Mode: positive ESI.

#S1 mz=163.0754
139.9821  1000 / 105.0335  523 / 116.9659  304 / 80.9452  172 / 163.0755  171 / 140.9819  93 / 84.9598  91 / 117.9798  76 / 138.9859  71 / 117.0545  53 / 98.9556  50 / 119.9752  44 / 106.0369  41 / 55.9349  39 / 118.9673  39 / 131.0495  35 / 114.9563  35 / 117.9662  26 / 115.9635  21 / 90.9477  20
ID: The ion is C10H11O2+. Possibly formed in the source. Some main peaks are unassigned, so the spectrum may be mixed. tR 3 s.

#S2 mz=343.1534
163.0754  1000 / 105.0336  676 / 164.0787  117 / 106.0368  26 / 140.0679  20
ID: [M+H]+ of C20H22O5; best candidate, uncertain: Di(propylene glycol) dibenzoate, CC(COCC(C)OC(=O)c1ccccc1)OC(=O)c1ccccc1. Likely class: Benzene and substituted derivatives. tR 4 s.
Chance of each structure for C20H22O5 [M+H]+: Di(propylene glycol) dibenzoate, CC(COCC(C)OC(=O)c1ccccc1)OC(=O)c1ccccc1: 0.61 | 2-(2-benzoyloxypropoxy)propyl benzoate, CC(COC(=O)c1ccccc1)OCC(C)OC(=O)c1ccccc1: 0.11 | 3-(3-benzoyloxypropoxy)propyl benzoate, O=C(OCCCOCCCOC(=O)c1ccccc1)c1ccccc1: 0.10 | 2-(1-benzoyloxypropan-2-yloxy)propyl benzoate, CC(COC(=O)c1ccccc1)OC(C)COC(=O)c1ccccc1: 0.09 | none of these: 0.09
Fragment ions: 105.0336 C7H5O+ | 163.0754 C10H11O2+

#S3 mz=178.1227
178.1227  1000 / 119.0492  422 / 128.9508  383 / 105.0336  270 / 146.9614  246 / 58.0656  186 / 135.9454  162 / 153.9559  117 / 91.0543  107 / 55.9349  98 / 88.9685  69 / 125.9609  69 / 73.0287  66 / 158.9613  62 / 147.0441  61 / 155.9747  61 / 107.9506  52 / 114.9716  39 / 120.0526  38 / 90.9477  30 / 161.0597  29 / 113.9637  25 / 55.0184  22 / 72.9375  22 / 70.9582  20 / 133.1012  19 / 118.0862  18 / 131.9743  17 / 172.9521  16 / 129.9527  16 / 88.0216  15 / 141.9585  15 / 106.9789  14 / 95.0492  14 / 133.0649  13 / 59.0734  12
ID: Ion C11H16NO+, likely [M]+ of C11H16NO; structure open. tR 4 s.

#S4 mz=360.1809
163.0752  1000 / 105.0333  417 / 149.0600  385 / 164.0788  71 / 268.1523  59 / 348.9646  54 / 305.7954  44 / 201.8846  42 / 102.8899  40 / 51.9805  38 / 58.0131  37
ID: [M+NH4]+ of C20H22O5; best candidate, uncertain: Di(propylene glycol) dibenzoate, CC(COCC(C)OC(=O)c1ccccc1)OC(=O)c1ccccc1. Likely class: Benzene and substituted derivatives. tR 5 s.
Chance of each structure for C20H22O5 [M+NH4]+: Di(propylene glycol) dibenzoate, CC(COCC(C)OC(=O)c1ccccc1)OC(=O)c1ccccc1: 0.60 | 2-(2-benzoyloxypropoxy)propyl benzoate, CC(COC(=O)c1ccccc1)OCC(C)OC(=O)c1ccccc1: 0.14 | 2-(1-benzoyloxypropan-2-yloxy)propyl benzoate, CC(COC(=O)c1ccccc1)OC(C)COC(=O)c1ccccc1: 0.06 | 3-(3-benzoyloxypropoxy)propyl benzoate, O=C(OCCCOCCCOC(=O)c1ccccc1)c1ccccc1: 0.04 | none of these: 0.16
Fragment ions: 105.0333 C7H5O+ | 149.0600 C9H9O2+ | 163.0752 C10H11O2+

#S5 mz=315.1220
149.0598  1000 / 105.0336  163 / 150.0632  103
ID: Likely Diethylene glycol dibenzoate, O=C(OCCOCCOC(=O)c1ccccc1)c1ccccc1 (C18H18O5, [M+H]+). tR 13 s.
Chance of each structure for C18H18O5 [M+H]+: Diethylene glycol dibenzoate, O=C(OCCOCCOC(=O)c1ccccc1)c1ccccc1: 0.84 | none of these: 0.16
Fragment ions: 105.0336 C7H5O+ benzoyl | 149.0598 C9H9O2+ (piece *CCOC(=O)c1ccccc1)

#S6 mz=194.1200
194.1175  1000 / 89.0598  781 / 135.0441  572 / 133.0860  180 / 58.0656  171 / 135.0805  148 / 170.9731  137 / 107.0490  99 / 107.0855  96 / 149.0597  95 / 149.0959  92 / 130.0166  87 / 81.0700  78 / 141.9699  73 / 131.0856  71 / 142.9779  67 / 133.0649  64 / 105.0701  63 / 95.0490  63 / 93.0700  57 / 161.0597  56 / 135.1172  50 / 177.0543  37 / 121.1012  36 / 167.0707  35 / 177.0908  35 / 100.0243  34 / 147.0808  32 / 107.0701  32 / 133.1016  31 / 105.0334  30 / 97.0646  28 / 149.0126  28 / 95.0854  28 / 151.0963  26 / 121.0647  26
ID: Ion C11H16NO2+, likely [M+H]+ of C11H15NO2; structure open. tR 13 s.
Fragment ions: 58.0656 C3H8N+ | 81.0700 C6H9+ | 93.0700 C7H9+ | 95.0490 C6H7O+ | 105.0701 C8H9+ | 107.0490 C7H7O+ | 107.0855 C8H11+ | 121.1012 C9H13+ | 131.0856 C10H11+ | 133.0649 C9H9O+ | 135.0441 C8H7O2+ | 135.0805 C9H11O+ | 135.1172 C10H15+ | 147.0808 C10H11O+ | 149.0597 C9H9O2+ | 149.0959 C10H13O+ | 177.0908 C11H13O2+ | 194.1175 C11H16NO2+ precursor

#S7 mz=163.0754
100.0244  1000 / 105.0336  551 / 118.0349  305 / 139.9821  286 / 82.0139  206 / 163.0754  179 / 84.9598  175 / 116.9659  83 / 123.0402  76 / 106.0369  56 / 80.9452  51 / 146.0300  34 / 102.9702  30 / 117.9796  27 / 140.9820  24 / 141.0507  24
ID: Tentative composition C10H11O2+. Possibly formed in the source. Some main peaks are unassigned, so the spectrum may be mixed. tR 14 s.

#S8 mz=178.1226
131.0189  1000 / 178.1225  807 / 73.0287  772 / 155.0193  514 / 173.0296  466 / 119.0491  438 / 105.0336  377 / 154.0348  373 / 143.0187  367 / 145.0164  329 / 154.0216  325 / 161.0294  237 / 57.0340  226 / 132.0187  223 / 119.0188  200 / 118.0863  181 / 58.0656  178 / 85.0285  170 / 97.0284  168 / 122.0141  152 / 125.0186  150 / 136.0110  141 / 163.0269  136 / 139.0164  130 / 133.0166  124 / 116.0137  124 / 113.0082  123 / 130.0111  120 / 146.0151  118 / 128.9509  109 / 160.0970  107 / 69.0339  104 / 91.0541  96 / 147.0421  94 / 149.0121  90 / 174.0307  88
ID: Tentative composition C11H16NO+. Some main peaks are unassigned, so the spectrum may be mixed. tR 15 s.

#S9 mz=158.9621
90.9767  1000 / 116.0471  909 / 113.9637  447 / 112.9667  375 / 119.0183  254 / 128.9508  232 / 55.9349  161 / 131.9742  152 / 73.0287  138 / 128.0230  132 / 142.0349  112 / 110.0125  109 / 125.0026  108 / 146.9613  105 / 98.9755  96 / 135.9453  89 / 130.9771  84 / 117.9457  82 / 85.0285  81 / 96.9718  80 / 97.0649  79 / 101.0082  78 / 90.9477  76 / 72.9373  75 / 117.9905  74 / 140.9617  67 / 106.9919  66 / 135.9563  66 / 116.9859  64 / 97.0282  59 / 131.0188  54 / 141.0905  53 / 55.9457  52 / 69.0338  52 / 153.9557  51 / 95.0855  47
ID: Reads as inorganic or metal-containing ion. A better scan would help confirm this. tR 15 s.

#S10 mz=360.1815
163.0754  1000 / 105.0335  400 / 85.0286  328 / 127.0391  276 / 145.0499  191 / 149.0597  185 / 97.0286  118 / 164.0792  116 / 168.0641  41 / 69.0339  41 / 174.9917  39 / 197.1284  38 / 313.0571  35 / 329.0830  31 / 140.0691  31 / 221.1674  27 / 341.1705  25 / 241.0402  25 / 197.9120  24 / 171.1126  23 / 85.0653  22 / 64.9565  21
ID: Tentatively Di(propylene glycol) dibenzoate, CC(COCC(C)OC(=O)c1ccccc1)OC(=O)c1ccccc1 or a related isomer (C20H22O5, [M+NH4]+). Likely class: Benzene and substituted derivatives. A better scan would help confirm this. tR 26 s.
Chance of each structure for C20H22O5 [M+NH4]+: Di(propylene glycol) dibenzoate, CC(COCC(C)OC(=O)c1ccccc1)OC(=O)c1ccccc1: 0.29 | 2-(2-benzoyloxypropoxy)propyl benzoate, CC(COC(=O)c1ccccc1)OCC(C)OC(=O)c1ccccc1: 0.15 | 2-(1-benzoyloxypropan-2-yloxy)propyl benzoate, CC(COC(=O)c1ccccc1)OC(C)COC(=O)c1ccccc1: 0.08 | 3-(3-benzoyloxypropoxy)propyl benzoate, O=C(OCCCOCCCOC(=O)c1ccccc1)c1ccccc1: 0.04 | none of these: 0.44
Fragment ions: 69.0339 C4H5O+ | 85.0286 C4H5O2+ | 97.0286 C5H5O2+ | 105.0335 C7H5O+ | 127.0391 C6H7O3+ | 145.0499 C6H9O4+ | 149.0597 C9H9O2+ | 163.0754 C10H11O2+

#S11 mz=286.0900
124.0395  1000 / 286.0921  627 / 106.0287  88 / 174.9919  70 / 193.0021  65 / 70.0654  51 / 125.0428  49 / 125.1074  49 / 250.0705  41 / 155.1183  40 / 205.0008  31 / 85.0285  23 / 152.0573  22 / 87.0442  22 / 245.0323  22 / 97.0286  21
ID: Ion C12H16NO7+, likely [M+H]+ of C12H15NO7; structure open. tR 27 s.
Fragment ions: 70.0654 C4H8N+ | 106.0287 C6H4NO+ | 124.0395 C6H6NO2+ | 250.0705 C12H12NO5+ | 286.0921 C12H16NO7+ precursor

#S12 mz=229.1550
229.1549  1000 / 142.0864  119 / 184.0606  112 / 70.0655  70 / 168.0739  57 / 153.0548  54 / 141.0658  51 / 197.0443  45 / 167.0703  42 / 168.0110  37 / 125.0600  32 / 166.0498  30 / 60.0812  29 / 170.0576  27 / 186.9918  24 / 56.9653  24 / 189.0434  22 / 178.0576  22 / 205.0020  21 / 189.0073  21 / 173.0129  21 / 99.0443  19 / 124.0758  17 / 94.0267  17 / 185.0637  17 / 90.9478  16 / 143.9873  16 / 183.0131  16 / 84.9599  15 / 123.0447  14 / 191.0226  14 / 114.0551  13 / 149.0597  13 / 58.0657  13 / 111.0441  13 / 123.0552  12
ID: Tentative composition C11H21N2O3+. A better scan would help confirm this. tR 30 s.

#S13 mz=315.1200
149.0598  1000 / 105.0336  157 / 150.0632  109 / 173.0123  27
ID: [M+H]+ of C18H18O5; best candidate, uncertain: Diethylene glycol dibenzoate, O=C(OCCOCCOC(=O)c1ccccc1)c1ccccc1. A better scan would help confirm this. tR 33 s.
Chance of each structure for C18H18O5 [M+H]+: Diethylene glycol dibenzoate, O=C(OCCOCCOC(=O)c1ccccc1)c1ccccc1: 0.60 | none of these: 0.40
Fragment ions: 105.0336 C7H5O+ | 149.0598 C9H9O2+

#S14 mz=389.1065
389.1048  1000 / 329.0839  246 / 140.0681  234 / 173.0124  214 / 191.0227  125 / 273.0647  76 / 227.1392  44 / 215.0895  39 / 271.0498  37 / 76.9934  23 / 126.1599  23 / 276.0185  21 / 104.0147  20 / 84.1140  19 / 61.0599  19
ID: The ion is C14H22NaO11+. Another ion of the same compound would help confirm this. tR 34 s.

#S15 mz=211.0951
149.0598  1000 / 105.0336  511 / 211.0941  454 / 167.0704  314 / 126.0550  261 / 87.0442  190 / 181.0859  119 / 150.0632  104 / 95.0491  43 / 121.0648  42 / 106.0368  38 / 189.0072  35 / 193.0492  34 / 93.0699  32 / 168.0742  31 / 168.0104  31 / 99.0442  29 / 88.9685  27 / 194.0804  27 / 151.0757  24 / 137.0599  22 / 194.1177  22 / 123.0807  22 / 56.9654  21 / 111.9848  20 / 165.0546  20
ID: Ion C11H15O4+, likely [M+H]+ of C11H14O4; structure open. tR 35 s.
Chance of each structure for C11H14O4 [M+H]+: 2-(2-Hydroxyethoxy)ethyl benzoate, O=C(OCCOCCO)c1ccccc1: 0.48 | none of these: 0.52
Fragment ions: 87.0442 C4H7O2+ | 95.0491 C6H7O+ | 105.0336 C7H5O+ | 121.0648 C8H9O+ | 149.0598 C9H9O2+ | 167.0704 C9H11O3+ | 181.0859 C10H13O3+ | 211.0941 C11H15O4+ precursor

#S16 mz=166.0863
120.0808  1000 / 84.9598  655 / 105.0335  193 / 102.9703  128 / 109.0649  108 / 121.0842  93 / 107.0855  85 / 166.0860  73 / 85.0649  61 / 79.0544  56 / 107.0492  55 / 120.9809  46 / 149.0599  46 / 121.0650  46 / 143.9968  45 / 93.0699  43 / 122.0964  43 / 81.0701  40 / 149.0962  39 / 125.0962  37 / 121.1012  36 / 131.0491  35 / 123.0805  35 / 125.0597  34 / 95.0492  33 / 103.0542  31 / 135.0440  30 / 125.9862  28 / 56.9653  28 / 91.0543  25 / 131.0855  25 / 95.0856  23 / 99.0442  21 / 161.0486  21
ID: Likely Phenylalanine, NC(Cc1ccccc1)C(=O)O (C9H11NO2, [M+H]+). tR 35 s.
Chance of each structure for C9H11NO2 [M+H]+: Phenylalanine, NC(Cc1ccccc1)C(=O)O: 0.80 | none of these: 0.20
Fragment ions: 79.0544 C6H7+ (piece *c1ccccc1) | 81.0701 C6H9+ | 85.0649 C5H9O+ | 93.0699 C7H9+ (piece *Cc1ccccc1) | 105.0335 C7H5O+ | 107.0492 C7H7O+ | 107.0855 C8H11+ | 109.0649 C7H9O+ | 120.0808 C8H10N+ phenylalanine immonium | 121.0650 C8H9O+ | 122.0964 C8H12N+ | 149.0599 C9H9O2+ | 166.0860 C9H12NO2+ precursor

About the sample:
Species: Homo sapiens
Acquired on: Q Exactive
Extract: ethanol-water (9:1)
Material: arm skin swab
Time: day 2
Method: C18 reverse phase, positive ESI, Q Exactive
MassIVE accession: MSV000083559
